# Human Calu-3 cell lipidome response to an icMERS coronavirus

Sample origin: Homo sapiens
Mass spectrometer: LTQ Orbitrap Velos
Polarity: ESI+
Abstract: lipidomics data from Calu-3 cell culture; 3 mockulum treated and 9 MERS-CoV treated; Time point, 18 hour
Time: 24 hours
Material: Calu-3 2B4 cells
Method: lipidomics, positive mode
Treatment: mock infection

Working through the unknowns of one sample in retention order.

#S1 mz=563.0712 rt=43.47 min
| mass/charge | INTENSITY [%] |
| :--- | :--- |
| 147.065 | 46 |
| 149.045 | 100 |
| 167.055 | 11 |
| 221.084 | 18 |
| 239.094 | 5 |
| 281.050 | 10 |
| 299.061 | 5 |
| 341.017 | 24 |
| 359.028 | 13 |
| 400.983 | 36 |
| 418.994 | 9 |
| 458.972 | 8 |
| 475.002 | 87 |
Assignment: Reads as siloxane background ion.

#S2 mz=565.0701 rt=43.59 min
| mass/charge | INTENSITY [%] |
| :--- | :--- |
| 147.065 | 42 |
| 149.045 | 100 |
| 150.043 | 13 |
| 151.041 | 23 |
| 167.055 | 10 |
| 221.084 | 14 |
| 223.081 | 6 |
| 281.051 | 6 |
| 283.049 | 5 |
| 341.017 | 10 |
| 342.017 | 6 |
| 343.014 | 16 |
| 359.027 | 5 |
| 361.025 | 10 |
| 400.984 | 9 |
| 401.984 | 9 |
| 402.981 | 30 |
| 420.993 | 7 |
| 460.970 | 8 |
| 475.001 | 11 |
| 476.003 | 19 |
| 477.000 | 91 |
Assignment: Reads as siloxane background ion.

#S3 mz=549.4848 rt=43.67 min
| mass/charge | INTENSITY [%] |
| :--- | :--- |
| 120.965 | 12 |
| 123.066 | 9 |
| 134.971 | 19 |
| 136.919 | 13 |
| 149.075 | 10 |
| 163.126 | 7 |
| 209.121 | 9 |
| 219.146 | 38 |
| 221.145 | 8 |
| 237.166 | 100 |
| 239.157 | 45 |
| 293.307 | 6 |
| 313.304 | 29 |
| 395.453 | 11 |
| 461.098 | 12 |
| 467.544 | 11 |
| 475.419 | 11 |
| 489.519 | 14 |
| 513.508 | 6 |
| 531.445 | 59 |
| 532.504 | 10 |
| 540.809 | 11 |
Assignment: Ion formula C35H65O4+; adduct and structure open. A better scan would help confirm this. Much of the strong signal is not assigned to this ion.

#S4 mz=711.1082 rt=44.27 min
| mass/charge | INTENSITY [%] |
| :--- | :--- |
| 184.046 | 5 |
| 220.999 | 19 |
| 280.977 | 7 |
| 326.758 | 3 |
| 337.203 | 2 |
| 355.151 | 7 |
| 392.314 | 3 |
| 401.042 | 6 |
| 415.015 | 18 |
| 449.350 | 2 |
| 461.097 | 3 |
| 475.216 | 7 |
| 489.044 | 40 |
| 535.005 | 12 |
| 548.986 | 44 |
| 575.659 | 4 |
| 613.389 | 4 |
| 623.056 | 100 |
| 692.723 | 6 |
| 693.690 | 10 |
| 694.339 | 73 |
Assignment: Reads as siloxane background ion. A better scan would help confirm this.

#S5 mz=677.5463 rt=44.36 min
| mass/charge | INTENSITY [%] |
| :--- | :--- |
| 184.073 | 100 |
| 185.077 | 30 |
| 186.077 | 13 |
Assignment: Reads as inorganic or metal-containing ion. A better scan would help confirm this.

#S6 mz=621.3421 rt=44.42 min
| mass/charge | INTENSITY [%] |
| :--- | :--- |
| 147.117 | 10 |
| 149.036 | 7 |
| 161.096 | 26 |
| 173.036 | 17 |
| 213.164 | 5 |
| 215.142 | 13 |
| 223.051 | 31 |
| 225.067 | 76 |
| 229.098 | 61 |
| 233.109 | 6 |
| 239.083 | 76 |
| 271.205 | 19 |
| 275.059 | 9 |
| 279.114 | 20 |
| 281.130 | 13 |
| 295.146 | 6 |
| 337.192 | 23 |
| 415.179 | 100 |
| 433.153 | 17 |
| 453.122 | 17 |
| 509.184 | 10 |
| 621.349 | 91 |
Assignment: Fragments with one fitting formula: 147.117 C11H15+.

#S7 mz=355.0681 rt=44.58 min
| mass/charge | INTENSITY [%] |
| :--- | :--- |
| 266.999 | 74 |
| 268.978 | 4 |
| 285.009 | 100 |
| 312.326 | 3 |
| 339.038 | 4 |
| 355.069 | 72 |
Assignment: Reads as siloxane background ion.

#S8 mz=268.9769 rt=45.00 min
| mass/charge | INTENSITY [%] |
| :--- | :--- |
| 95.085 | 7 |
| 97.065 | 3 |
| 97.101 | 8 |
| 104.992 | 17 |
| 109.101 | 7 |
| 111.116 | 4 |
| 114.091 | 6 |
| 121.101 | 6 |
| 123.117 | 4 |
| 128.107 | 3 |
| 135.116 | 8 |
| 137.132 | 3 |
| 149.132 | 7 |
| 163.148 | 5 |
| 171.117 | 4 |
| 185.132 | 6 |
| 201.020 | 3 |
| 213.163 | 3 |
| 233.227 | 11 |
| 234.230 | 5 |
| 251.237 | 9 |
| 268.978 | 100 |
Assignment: Not annotated.

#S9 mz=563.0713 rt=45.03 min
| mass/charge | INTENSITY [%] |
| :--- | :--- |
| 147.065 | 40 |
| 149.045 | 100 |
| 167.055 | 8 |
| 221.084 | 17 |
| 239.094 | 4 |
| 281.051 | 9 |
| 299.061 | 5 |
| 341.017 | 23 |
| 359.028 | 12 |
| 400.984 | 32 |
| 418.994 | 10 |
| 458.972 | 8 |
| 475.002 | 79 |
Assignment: Reads as siloxane background ion.

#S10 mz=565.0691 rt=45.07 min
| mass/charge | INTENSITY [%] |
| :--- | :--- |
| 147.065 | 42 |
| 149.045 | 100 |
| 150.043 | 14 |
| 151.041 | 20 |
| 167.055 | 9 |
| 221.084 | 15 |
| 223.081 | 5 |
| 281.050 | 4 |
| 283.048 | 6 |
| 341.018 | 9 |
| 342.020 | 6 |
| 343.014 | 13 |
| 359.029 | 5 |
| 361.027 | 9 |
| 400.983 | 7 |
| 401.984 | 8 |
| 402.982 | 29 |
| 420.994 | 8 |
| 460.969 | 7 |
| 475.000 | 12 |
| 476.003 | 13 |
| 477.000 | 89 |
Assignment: Reads as siloxane background ion.

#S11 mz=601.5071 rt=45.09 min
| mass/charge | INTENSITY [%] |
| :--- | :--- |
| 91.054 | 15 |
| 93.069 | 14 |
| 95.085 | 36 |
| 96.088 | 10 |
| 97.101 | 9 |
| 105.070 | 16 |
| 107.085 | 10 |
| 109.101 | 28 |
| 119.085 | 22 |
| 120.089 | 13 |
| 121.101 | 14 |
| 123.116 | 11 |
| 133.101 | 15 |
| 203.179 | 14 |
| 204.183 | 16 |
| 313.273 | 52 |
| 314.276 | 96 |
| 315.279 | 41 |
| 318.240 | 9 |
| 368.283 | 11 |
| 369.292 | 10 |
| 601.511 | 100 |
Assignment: Fragments with one fitting formula: 119.085 C9H11+, 109.101 C8H13+, 95.085 C7H11+.

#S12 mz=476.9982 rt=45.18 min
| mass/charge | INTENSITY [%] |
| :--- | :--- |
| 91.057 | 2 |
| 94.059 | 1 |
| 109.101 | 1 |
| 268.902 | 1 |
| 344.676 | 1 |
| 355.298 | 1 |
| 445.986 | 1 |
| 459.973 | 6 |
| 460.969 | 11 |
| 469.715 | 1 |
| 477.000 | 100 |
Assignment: Reads as inorganic or metal-containing ion.

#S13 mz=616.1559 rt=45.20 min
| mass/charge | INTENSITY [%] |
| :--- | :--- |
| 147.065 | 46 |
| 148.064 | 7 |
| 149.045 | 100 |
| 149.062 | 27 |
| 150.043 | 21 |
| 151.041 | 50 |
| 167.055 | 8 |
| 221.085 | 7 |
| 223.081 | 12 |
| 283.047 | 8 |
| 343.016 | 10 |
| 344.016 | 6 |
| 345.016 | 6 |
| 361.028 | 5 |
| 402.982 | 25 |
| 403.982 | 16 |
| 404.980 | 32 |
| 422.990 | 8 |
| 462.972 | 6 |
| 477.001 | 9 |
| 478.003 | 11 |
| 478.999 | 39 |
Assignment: Reads as siloxane background ion.

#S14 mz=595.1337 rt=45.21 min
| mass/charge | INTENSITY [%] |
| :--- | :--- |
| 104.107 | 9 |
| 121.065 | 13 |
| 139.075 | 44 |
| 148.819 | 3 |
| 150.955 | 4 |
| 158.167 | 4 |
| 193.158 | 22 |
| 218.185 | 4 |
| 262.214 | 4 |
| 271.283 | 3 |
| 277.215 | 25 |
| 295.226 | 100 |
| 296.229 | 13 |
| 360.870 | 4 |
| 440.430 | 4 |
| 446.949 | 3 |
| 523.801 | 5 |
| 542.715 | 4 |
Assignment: Fragments with one fitting formula: 121.065 C8H9O+, 104.107 C5H14NO+.

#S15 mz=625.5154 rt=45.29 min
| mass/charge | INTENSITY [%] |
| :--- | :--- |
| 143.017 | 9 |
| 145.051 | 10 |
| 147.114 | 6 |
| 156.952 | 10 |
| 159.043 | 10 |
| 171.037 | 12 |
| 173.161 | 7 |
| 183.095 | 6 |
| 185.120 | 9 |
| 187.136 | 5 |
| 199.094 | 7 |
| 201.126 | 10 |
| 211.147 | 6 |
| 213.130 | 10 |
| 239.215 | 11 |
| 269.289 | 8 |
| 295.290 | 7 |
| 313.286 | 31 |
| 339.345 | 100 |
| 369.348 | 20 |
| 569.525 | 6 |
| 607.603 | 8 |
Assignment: Ion formula C41H69O4+; adduct and structure open. A better scan would help confirm this. Much of the strong signal is not assigned to this ion.

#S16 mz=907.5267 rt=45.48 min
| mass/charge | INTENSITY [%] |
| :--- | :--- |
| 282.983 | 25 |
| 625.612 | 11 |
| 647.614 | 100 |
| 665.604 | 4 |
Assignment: Probably PI 38:5, C47H81O13P, as [M+Na]+. Another ion of the same compound would help confirm this.

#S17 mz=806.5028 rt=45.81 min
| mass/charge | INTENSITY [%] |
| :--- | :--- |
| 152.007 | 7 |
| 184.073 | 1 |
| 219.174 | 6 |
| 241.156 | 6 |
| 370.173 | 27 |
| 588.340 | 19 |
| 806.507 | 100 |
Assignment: [M+Na]+ of C48H69N3O6; a weak lead is CC(C)Cc1cc(Cn2c(=O)n(Cc3cc(CC(C)C)c(O)c(C(C)(C)C)c3)c(=O)n(Cc3cc(CC(C)C)c(O)c(C(C)(C)C)c3)c2=O)cc(C(C)(C)C)c1O or something close to it. Class: Benzene and substituted derivatives.
Ranked candidates for C48H69N3O6 [M+Na]+: Irganox 3114, CC(C)(C)c1cc(Cn2c(=O)n(Cc3cc(C(C)(C)C)c(O)c(C(C)(C)C)c3)c(=O)n(Cc3cc(C(C)(C)C)c(O)c(C(C)(C)C)c3)c2=O)cc(C(C)(C)C)c1O 0.30; CC(C)Cc1cc(Cn2c(=O)n(Cc3cc(CC(C)C)c(O)c(C(C)(C)C)c3)c(=O)n(Cc3cc(CC(C)C)c(O)c(C(C)(C)C)c3)c2=O)cc(C(C)(C)C)c1O 0.03; none of these 0.67

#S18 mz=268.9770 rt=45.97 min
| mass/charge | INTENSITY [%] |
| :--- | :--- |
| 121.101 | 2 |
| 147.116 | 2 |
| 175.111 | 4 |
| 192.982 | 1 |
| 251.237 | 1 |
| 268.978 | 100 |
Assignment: No confident match or formula.

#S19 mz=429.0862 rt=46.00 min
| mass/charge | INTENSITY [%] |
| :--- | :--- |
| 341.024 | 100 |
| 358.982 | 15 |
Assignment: Reads as siloxane background ion. A better scan would help confirm this.

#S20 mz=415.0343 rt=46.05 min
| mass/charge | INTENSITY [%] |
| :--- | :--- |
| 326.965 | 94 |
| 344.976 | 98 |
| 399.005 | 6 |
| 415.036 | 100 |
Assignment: Reads as inorganic or metal-containing ion.

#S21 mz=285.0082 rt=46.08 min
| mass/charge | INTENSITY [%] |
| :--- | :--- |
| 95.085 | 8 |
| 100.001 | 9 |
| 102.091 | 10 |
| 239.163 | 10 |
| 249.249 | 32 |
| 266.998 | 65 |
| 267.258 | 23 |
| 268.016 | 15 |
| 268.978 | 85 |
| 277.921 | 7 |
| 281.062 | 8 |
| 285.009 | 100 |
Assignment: Reads as siloxane background ion.

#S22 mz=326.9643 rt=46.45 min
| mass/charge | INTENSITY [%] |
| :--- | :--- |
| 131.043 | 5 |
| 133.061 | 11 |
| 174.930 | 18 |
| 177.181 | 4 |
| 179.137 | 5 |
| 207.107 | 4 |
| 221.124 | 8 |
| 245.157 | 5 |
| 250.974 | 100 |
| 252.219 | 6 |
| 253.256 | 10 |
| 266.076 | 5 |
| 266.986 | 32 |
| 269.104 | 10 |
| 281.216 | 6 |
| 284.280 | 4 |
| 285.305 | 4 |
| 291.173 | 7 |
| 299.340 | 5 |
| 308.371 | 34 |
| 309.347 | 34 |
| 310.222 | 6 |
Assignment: Reads as inorganic or metal-containing ion. A better scan would help confirm this.
